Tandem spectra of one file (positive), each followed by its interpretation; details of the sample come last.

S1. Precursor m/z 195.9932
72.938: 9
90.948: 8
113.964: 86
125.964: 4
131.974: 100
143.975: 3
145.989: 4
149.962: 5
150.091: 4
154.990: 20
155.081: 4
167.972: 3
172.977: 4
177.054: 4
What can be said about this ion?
Likely inorganic or metal-containing ion. The spectrum may be mixed. Observed at 11.4 min. Collision energy 30.

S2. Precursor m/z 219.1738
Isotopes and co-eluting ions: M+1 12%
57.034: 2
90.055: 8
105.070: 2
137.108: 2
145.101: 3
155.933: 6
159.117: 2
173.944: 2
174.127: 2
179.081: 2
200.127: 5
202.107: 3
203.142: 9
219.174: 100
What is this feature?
Ion formula probably C15H23O+. This scan alone may not settle the call. Observed at 11.2 min. Collision energy 30.

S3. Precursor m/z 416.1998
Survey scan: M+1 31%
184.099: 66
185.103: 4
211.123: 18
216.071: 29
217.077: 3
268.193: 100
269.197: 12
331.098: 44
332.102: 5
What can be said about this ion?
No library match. Candidate ion formulas, none certain: C22H30N3O3S+, score 0.59. If right, neutral C22H29N3O3S, [M+H]+. Observed at 11.3 min. Collision energy 30.

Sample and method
Species: Mus musculus
Acquired on: Thermo Q Exactive Orbitrap
Treatment: unilateral ischemia-reperfusion (UIR)
Material: kidney
Time: day 21 after surgery
Strain: C57BL/6
Method: positive mode
Sample metadata: fg-4592(10 mg/kg): 10
Project: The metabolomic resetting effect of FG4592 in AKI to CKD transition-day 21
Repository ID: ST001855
